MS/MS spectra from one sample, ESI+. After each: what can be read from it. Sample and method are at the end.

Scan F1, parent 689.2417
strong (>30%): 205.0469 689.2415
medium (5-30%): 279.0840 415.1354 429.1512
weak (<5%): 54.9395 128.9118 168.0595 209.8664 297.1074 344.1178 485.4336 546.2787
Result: Likely formula C32H42O15 ([M+Na]+, ion C32H42NaO15+). tR 250 s.
Annotated peaks: 689.2415 = C32H42NaO15+ precursor; 429.1512 = C21H26NaO8+; 415.1354 = C20H24NaO8+; 279.0840 = C12H16NaO6+; 205.0469 = C9H10NaO4+
Structure candidates for C32H42O15 [M+Na]+, most likely first: COc1cc(C(O)C(CO)Oc2c(OC)cc(C(O)C(CO)Oc3c(OC)cc(C(O)C(O)CO)cc3OC)cc2OC)ccc1O (in silico) (13%); not listed (87%)

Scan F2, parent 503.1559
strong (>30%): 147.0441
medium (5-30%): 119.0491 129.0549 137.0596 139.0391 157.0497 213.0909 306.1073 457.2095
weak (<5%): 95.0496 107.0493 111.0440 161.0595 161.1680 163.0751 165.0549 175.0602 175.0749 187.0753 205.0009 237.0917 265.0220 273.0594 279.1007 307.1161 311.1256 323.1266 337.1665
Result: Tentative composition C25H27O11+. tR 251 s.
Annotated peaks: 213.0909 = C14H13O2+; 157.0497 = C7H9O4+; 147.0441 = C9H7O2+; 139.0391 = C7H7O3+; 137.0596 = C8H9O2+; 129.0549 = C6H9O3+; 119.0491 = C8H7O+

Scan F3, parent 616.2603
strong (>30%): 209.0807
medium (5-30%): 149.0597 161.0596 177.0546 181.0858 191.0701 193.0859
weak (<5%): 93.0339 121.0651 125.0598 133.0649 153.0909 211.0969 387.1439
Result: [M+NH4]+ of C28H38O14; a weak lead is COc1cc(C=CCO)cc(OC)c1OC(CO)C(O)c1cc(OC)c(OC2OC(CO)C(O)C(O)C2O)c(OC)c1 or something close to it. tR 255 s.
Annotated peaks: 209.0807 = C11H13O4+; 193.0859 = C11H13O3+; 191.0701 = C11H11O3+; 181.0858 = C10H13O3+; 177.0546 = C10H9O3+; 161.0596 = C10H9O2+; 153.0909 = C9H13O2+; 149.0597 = C9H9O2+
Structure candidates for C28H38O14 [M+NH4]+, most likely first: COc1cc(C=CCO)cc(OC)c1OC(CO)C(O)c1cc(OC)c(OC2OC(CO)C(O)C(O)C2O)c(OC)c1 (11%); COc1cc(C(O)C(COC2OC(CO)C(O)C(O)C2O)Oc2c(OC)cc(C=CCO)cc2OC)cc(OC)c1O (9%); COc1cc(C(O)C(CO)Oc2c(OC)cc(C=CCOC3OC(CO)C(O)C(O)C3O)cc2OC)cc(OC)c1O (4%); COc1cc(C(O)C(COC2C(O)OC(CO)C(O)C2O)Oc2c(OC)cc(C=CCO)cc2OC)cc(OC)c1O (3%); not listed (73%)

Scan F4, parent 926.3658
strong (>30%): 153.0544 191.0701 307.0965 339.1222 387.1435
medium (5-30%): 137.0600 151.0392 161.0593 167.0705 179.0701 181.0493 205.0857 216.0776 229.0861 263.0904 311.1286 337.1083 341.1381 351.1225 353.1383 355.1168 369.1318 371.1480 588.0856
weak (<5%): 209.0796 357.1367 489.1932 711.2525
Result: Tentative composition C43H60NO21+. tR 256 s.
Annotated peaks: 711.2525 = C33H43O17+; 588.0856 = C22H22NO18+; 489.1932 = C29H29O7+; 387.1435 = C21H23O7+; 371.1480 = C21H23O6+; 369.1318 = C21H21O6+; 355.1168 = C20H19O6+; 353.1383 = C21H21O5+; 351.1225 = C21H19O5+; 341.1381 = C20H21O5+; 339.1222 = C20H19O5+; 337.1083 = C20H17O5+; 311.1286 = C19H19O4+; 307.0965 = C19H15O4+; 263.0904 = C14H15O5+; 229.0861 = C14H13O3+; 205.0857 = C12H13O3+; 191.0701 = C11H11O3+; 181.0493 = C9H9O4+; 179.0701 = C10H11O3+; 167.0705 = C9H11O3+; 161.0593 = C10H9O2+; 153.0544 = C8H9O3+; 151.0392 = C8H7O3+; 137.0600 = C8H9O2+

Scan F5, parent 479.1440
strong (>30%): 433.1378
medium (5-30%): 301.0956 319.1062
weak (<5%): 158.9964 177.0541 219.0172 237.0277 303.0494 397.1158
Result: Precursor loses CH2O2 to 433.1378. Candidate ion formulas, none certain: C25H23N2O8+ (score 0.48, explains 96%). tR 256 s.

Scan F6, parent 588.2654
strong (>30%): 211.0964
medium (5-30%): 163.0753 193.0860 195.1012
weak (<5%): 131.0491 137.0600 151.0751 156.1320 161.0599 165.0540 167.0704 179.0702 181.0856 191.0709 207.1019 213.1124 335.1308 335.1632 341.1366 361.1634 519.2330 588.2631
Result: [M+NH4]+ of C27H38O13; a weak lead is COc1cc(C(O)C(CO)Oc2c(OC)cc(CCCO)cc2OC)ccc1OC1OC(CO)C(O)C(O)C1O or something close to it. tR 258 s.
Annotated peaks: 588.2631 = C27H42NO13+ precursor; 213.1124 = C11H17O4+; 211.0964 = C11H15O4+; 195.1012 = C11H15O3+; 193.0860 = C11H13O3+; 163.0753 = C10H11O2+

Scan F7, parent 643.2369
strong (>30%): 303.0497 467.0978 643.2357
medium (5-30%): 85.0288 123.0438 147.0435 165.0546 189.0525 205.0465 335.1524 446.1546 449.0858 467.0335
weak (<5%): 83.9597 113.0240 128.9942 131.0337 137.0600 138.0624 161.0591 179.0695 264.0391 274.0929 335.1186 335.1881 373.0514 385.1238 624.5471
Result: Tentative composition C31H40NaO13+. tR 259 s.
Annotated peaks: 643.2357 = C31H40NaO13+ precursor; 446.1546 = C21H27NaO9+•; 335.1186 = C10H23O12+; 303.0497 = C15H11O7+; 205.0465 = C9H10NaO4+; 189.0525 = C9H10NaO3+; 165.0546 = C9H9O3+; 161.0591 = C10H9O2+; 147.0435 = C9H7O2+; 137.0600 = C8H9O2+; 123.0438 = C7H7O2+; 85.0288 = C4H5O2+

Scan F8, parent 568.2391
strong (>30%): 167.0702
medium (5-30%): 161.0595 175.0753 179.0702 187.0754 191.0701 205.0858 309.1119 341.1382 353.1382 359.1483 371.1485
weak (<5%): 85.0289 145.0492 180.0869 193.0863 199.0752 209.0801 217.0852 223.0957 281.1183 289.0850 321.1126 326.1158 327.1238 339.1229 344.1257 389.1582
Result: [M+NH4]+ of C27H34O12; a weak lead is Scorzonoside, COc1cc(C2Oc3c(OC)cc(C=CCO)cc3C2CO)cc(OC)c1OC1OC(CO)C(O)C(O)C1O or something close to it. Likely class: 2-arylbenzofuran flavonoids. tR 265 s.
Annotated peaks: 371.1485 = C21H23O6+; 359.1483 = C20H23O6+; 341.1382 = C20H21O5+; 309.1119 = C19H17O4+; 205.0858 = C12H13O3+; 199.0752 = C13H11O2+; 191.0701 = C11H11O3+; 187.0754 = C12H11O2+; 179.0702 = C10H11O3+; 175.0753 = C11H11O2+; 167.0702 = C9H11O3+; 161.0595 = C10H9O2+
Structure candidates for C27H34O12 [M+NH4]+, most likely first: Scorzonoside, COc1cc(C2Oc3c(OC)cc(C=CCO)cc3C2CO)cc(OC)c1OC1OC(CO)C(O)C(O)C1O (13%); COc1cc(C2Oc3c(OC)cc(C=CCO)cc3C2COC2OC(CO)C(O)C(O)C2O)cc(OC)c1O (4%); not listed (83%)

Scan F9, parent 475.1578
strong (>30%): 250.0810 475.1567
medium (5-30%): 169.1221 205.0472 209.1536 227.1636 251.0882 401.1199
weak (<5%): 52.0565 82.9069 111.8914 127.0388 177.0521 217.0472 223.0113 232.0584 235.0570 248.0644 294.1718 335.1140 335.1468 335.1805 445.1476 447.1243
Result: Likely formula C22H28O10 ([M+Na]+, ion C22H28NaO10+). tR 266 s.
Annotated peaks: 475.1567 = C22H28NaO10+ precursor; 401.1199 = C19H22NaO8+ loss of C3H6O2; 251.0882 = C11H16NaO5+; 250.0810 = C11H15NaO5+•; 227.1636 = C13H23O3+; 209.1536 = C13H21O2+; 205.0472 = C9H10NaO4+; 169.1221 = C10H17O2+

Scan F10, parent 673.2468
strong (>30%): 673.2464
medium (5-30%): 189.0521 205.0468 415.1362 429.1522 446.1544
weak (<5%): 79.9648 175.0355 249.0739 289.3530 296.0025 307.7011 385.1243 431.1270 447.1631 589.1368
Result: Likely formula C32H42O14 ([M+Na]+, ion C32H42NaO14+). A better scan would help confirm this. tR 267 s.
Annotated peaks: 673.2464 = C32H42NaO14+ precursor; 446.1544 = C21H27NaO9+•; 429.1522 = C21H26NaO8+; 415.1362 = C20H24NaO8+; 385.1243 = C19H22NaO7+; 296.0025 = C8H8O12+•; 249.0739 = C11H14NaO5+; 205.0468 = C9H10NaO4+; 189.0521 = C9H10NaO3+
Structure candidates for C32H42O14 [M+Na]+, most likely first: COc1cc(C(O)C(CO)Oc2c(OC)cc(C(O)C(CO)Oc3c(OC)cc(C(C)O)cc3OC)cc2OC)cc(OC)c1O (in silico) (15%); COc1cc(C(O)C(CO)Oc2c(OC)cc(C(O)C(CO)Oc3c(OC)cc(CC(O)CO)cc3OC)cc2OC)ccc1O (3%); not listed (82%)

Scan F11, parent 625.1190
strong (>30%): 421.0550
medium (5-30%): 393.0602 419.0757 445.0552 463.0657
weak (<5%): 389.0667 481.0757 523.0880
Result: Tentative composition C26H26NO17+. What was isolated is the M+1 isotope of that ion. tR 268 s.

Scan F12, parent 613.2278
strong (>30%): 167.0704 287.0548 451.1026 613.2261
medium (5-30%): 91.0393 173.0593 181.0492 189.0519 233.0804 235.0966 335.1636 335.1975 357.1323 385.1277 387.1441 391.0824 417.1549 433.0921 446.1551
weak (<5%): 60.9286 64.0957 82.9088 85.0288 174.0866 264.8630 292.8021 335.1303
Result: Tentative composition C32H37O12+. A better scan would help confirm this. tR 269 s.
Annotated peaks: 613.2261 = C32H37O12+ precursor; 451.1026 = C24H19O9+; 417.1549 = C22H25O8+; 391.0824 = C22H15O7+; 387.1441 = C21H23O7+; 385.1277 = C21H21O7+; 357.1323 = C20H21O6+; 335.1636 = C22H23O3+; 287.0548 = C15H11O6+; 235.0966 = C13H15O4+; 233.0804 = C13H13O4+; 181.0492 = C9H9O4+; 173.0593 = C11H9O2+; 167.0704 = C9H11O3+; 91.0393 = C3H7O3+

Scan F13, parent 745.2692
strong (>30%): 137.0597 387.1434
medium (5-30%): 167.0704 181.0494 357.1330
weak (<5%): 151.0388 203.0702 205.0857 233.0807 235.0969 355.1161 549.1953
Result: Candidate ion formulas, none certain: C37H45O16+ (score 0.62, explains 97%); C30H50O19P+ (score 0.24, explains 100%); C35H46NaO16+ (score 0.11, explains 100%). Top candidate: [M+H]+ of C37H44O16. Assuming C37H45O16+: fragments: 387.1434 C21H23O7+, 357.1330 C20H21O6+, 235.0969 C13H15O4+, 181.0494 C9H9O4+, 167.0704 C9H11O3+, 137.0597 C8H9O2+. tR 274 s.

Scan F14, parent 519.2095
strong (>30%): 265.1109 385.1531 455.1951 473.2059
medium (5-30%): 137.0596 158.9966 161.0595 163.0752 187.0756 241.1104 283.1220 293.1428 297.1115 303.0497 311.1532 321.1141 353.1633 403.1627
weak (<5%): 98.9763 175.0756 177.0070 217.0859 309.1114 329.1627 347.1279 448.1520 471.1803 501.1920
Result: Precursor loses CH2O2 to 473.2059, CH2O2 + H2O to 455.1951. Candidate ion formulas, none certain: C24H31N4O9+ (score 0.08, explains 94%). tR 275 s.

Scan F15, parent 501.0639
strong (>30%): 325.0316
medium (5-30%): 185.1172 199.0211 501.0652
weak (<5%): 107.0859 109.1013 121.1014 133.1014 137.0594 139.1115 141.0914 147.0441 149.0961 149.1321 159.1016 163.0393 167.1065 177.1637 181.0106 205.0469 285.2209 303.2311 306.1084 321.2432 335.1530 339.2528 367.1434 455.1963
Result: Likely Quercetin-3-O-glucuronide, O=C(O)C1OC(Oc2c(-c3ccc(O)c(O)c3)oc3cc(O)cc(O)c3c2=O)C(O)C(O)C1O or a close isomer (C21H18O13, [M+Na]+). Likely class: Flavonoids. tR 277 s.
Annotated peaks: 501.0652 = C21H18NaO13+ precursor; 325.0316 = C15H10NaO7+; 199.0211 = C6H8NaO6+
Structure candidates for C21H18O13 [M+Na]+, most likely first: Quercetin-3-O-glucuronide, O=C(O)C1OC(Oc2c(-c3ccc(O)c(O)c3)oc3cc(O)cc(O)c3c2=O)C(O)C(O)C1O (78%); not listed (22%)

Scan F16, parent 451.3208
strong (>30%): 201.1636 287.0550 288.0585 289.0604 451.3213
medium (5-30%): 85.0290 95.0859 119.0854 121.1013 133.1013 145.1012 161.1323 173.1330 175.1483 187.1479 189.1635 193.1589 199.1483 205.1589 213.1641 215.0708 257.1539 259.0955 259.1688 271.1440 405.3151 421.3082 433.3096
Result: Composition C30H43O3+; not identified further. A better scan would help confirm this. tR 282 s.
Annotated peaks: 451.3213 = C30H43O3+ precursor; 433.3096 = C30H41O2+ loss of H2O; 405.3151 = C29H41O+ loss of CH2O2; 259.1688 = C17H23O2+; 257.1539 = C17H21O2+; 215.0708 = C13H11O3+; 213.1641 = C16H21+; 205.1589 = C14H21O+; 201.1636 = C15H21+; 199.1483 = C15H19+; 193.1589 = C13H21O+; 189.1635 = C14H21+; 187.1479 = C14H19+; 175.1483 = C13H19+; 173.1330 = C13H17+; 161.1323 = C12H17+; 145.1012 = C11H13+; 133.1013 = C10H13+; 121.1013 = C9H13+; 119.0854 = C9H11+; 95.0859 = C7H11+; 85.0290 = C4H5O2+

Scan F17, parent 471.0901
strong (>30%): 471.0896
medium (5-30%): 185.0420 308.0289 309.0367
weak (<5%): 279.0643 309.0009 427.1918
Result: Likely Kaempferol-3-O-glucoside, O=c1c(OC2OC(CO)C(O)C(O)C2O)c(-c2ccc(O)cc2)oc2cc(O)cc(O)c12 or a close isomer (C21H20O11, [M+Na]+). tR 283 s.
Annotated peaks: 471.0896 = C21H20NaO11+ precursor; 309.0367 = C15H10NaO6+; 308.0289 = C15H9NaO6+•; 185.0420 = C6H10NaO5+
Structure candidates for C21H20O11 [M+Na]+, most likely first: Kaempferol-3-O-glucoside, O=c1c(OC2OC(CO)C(O)C(O)C2O)c(-c2ccc(O)cc2)oc2cc(O)cc(O)c12 (80%); not listed (20%)

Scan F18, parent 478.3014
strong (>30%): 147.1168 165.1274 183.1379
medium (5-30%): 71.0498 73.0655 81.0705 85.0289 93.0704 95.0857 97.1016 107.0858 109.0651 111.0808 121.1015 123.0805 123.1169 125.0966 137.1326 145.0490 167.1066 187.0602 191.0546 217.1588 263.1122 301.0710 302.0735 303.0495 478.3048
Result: Likely formula C23H40O9 ([M+NH4]+, ion C23H44NO9+). A better scan would help confirm this. tR 284 s.
Annotated peaks: 478.3048 = C23H44NO9+ precursor; 263.1122 = C11H19O7+; 217.1588 = C15H21O+; 191.0546 = C7H11O6+; 187.0602 = C8H11O5+; 183.1379 = C11H19O2+; 167.1066 = C10H15O2+; 165.1274 = C11H17O+; 147.1168 = C11H15+; 145.0490 = C6H9O4+; 137.1326 = C10H17+; 125.0966 = C8H13O+; 123.1169 = C9H15+; 123.0805 = C8H11O+; 121.1015 = C9H13+; 111.0808 = C7H11O+; 109.0651 = C7H9O+; 107.0858 = C8H11+; 97.1016 = C7H13+; 95.0857 = C7H11+; 93.0704 = C7H9+; 85.0289 = C4H5O2+; 81.0705 = C6H9+; 73.0655 = C4H9O+; 71.0498 = C4H7O+

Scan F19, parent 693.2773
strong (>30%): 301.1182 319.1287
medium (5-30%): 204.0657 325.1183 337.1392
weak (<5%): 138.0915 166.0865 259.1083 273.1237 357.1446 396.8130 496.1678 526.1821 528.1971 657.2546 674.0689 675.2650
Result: Likely formula C35H40N4O11 ([M+H]+, ion C35H41N4O11+). tR 285 s.
Annotated peaks: 337.1392 = C16H21N2O6+; 325.1183 = C18H17N2O4+; 319.1287 = C16H19N2O5+; 301.1182 = C16H17N2O4+; 204.0657 = C11H10NO3+
Structure candidates for C35H40N4O11 [M+H]+, most likely first: COC(=O)C1C(=O)c2c([nH]c(Cc3[nH]c(C=O)c(C)c3CCO)c2C)C1c1[nH]c(C=C2NC(=O)C(C(O)CO)=C2CO)c(C)c1CCC(=O)O (in silico) (11%); not listed (89%)

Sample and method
Sample origin: Symphyotrichum dumosum
Mass spectrometer: Orbitrap Fusion
Sample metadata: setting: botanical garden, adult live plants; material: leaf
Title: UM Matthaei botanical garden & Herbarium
